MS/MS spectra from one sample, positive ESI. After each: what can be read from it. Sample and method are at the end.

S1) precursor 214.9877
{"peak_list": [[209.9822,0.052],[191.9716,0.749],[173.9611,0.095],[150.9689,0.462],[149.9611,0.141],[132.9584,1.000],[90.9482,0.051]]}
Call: Likely inorganic or metal-containing ion. Retention 0.2 min.

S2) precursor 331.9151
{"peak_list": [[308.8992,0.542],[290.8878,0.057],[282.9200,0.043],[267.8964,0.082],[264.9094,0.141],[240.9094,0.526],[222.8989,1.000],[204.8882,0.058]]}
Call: Likely inorganic or metal-containing ion. Retention 0.1 min.

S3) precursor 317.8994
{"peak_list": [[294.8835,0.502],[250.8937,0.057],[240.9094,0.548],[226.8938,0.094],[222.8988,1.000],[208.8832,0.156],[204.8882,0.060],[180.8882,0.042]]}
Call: Likely inorganic or metal-containing ion. Retention 0.0 min.

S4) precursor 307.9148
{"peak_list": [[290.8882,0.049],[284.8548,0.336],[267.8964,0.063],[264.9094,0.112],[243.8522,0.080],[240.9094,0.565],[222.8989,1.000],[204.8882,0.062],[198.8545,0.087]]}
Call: Likely inorganic or metal-containing ion. Retention 0.3 min.

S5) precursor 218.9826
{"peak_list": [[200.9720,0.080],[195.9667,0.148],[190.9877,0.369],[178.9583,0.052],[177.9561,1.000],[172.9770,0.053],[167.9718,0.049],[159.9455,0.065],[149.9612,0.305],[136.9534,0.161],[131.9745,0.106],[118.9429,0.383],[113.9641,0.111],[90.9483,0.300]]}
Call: Likely inorganic or metal-containing ion. Retention 0.3 min.

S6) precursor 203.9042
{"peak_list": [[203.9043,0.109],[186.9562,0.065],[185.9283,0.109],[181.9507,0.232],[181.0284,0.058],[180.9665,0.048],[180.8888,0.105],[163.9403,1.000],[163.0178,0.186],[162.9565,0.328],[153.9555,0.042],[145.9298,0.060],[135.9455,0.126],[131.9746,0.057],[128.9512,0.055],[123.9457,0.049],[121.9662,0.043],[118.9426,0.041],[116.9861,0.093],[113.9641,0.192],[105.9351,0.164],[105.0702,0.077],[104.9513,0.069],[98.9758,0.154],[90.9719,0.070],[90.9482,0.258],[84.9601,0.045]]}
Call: Likely inorganic or metal-containing ion. Retention 0.2 min.

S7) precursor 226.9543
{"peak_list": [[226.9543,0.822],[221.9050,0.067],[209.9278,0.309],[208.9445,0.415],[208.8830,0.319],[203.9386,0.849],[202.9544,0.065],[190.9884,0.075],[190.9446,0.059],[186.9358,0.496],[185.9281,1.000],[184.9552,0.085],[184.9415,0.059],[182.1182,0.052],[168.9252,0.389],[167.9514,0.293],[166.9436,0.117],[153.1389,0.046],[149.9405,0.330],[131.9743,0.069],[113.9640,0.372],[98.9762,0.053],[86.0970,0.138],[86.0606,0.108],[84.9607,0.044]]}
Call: Likely inorganic or metal-containing ion. Retention 0.3 min.

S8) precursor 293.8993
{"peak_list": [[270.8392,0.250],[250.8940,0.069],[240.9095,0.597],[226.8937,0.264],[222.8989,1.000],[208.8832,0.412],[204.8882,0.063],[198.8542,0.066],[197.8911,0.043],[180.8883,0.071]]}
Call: Likely inorganic or metal-containing ion. Retention 0.3 min.

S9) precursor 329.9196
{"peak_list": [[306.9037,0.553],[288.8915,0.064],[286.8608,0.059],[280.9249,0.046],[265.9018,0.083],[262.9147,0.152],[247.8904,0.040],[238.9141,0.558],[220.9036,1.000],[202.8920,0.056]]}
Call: Likely inorganic or metal-containing ion. Retention 0.1 min.

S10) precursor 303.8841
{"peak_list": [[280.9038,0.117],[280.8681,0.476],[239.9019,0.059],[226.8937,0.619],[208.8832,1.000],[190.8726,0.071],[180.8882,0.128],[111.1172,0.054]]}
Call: Likely inorganic or metal-containing ion. Retention 0.2 min.

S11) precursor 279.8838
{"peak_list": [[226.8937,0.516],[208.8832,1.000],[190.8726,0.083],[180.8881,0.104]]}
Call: Likely inorganic or metal-containing ion. Retention 0.1 min.

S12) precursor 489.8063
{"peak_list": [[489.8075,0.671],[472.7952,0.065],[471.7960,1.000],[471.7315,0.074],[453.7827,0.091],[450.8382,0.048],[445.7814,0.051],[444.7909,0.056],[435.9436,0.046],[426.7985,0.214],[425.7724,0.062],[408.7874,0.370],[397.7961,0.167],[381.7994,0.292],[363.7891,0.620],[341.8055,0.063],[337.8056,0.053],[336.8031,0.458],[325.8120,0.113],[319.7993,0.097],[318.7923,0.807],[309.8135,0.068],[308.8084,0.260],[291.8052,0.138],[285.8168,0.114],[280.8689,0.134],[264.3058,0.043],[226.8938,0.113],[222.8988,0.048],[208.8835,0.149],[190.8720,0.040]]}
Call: Likely inorganic or metal-containing ion. Retention 0.2 min.

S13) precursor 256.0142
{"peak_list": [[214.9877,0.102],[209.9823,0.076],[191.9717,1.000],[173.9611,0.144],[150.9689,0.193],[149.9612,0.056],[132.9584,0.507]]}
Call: Likely inorganic or metal-containing ion. Retention 0.1 min.

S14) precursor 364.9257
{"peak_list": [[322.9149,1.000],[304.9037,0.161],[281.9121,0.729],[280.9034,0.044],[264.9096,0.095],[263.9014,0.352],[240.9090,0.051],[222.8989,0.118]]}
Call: Likely inorganic or metal-containing ion. Retention 0.2 min.

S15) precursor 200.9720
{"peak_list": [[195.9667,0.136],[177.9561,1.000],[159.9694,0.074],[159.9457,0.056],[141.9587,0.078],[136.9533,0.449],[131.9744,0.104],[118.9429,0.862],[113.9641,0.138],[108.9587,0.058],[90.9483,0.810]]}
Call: Likely inorganic or metal-containing ion. Retention 0.1 min.

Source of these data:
Acquired on: Q Exactive
Run type: standard
Method: with iron addition
Material: siderophore standard mix (apo form)
Study: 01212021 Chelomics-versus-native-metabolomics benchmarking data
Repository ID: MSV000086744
